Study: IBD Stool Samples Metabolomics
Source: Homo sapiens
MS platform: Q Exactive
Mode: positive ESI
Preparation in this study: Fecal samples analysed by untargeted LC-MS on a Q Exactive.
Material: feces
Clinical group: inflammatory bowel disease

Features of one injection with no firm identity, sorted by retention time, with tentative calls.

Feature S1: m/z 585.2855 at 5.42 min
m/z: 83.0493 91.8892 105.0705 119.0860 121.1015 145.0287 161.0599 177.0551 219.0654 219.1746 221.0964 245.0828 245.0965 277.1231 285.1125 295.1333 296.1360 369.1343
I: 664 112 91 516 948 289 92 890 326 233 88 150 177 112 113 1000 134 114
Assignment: Likely formula C36H40O7 ([M+H]+, ion C36H41O7+). (p = 0.76).
Annotated peaks: m/z 83.0493 C5H7O+; m/z 105.0705 C8H9+; m/z 119.0860 C9H11+; m/z 121.1015 C9H13+; m/z 145.0287 C9H5O2+; m/z 161.0599 C10H9O2+; m/z 177.0551 C10H9O3+; m/z 219.0654 C12H11O4+; m/z 219.1746 C15H23O+; m/z 221.0964 C16H13O+; m/z 245.0965 C18H13O+; m/z 277.1231 C19H17O2+; m/z 285.1125 C17H17O4+; m/z 295.1333 C19H19O3+; m/z 369.1343 C21H21O6+

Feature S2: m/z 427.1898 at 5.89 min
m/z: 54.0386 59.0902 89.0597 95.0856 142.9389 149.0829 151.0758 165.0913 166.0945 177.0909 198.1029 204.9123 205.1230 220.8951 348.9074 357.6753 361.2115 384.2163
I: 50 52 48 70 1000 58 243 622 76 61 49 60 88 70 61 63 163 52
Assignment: Small ions: 151.0758 C9H11O2+, 149.0829 C7H9N4+, 95.0856 C7H11+. No formula scored well. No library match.

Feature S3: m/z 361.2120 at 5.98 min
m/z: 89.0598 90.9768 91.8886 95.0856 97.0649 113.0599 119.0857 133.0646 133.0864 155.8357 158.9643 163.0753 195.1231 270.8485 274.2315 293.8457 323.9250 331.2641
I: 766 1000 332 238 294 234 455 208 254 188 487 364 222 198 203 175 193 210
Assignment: Small ions: 133.0864 C6H13O3+, 133.0646 C9H9O+, 119.0857 C9H11+, 113.0599 C6H9O2+, 97.0649 C6H9O+, 95.0856 C7H11+, 89.0598 C4H9O2+. No formula scored well. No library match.

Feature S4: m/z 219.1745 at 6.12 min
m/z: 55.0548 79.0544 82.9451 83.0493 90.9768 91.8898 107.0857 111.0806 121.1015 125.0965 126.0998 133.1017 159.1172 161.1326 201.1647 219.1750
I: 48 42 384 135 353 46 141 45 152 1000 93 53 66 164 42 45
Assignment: Likely formula C15H22O ([M+H]+, ion C15H23O+). (p = 0.88).
Chance of each structure for C15H22O [M+H]+: Curlone, C=C1C=CC(C(C)CC(=O)C=C(C)C)CC1 0.27; other 0.73
Annotated peaks: m/z 55.0548 C4H7+; m/z 79.0544 C6H7+; m/z 83.0493 C5H7O+; m/z 107.0857 C8H11+; m/z 111.0806 C7H11O+; m/z 121.1015 C9H13+ loss of C6H10O; m/z 125.0965 C8H13O+ loss of C7H10; m/z 133.1017 C10H13+ loss of C5H10O; m/z 159.1172 C12H15+ loss of C3H8O; m/z 161.1326 C12H17+ loss of C3H6O; m/z 201.1647 C15H21+ loss of H2O; m/z 219.1750 C15H23O+ (precursor)
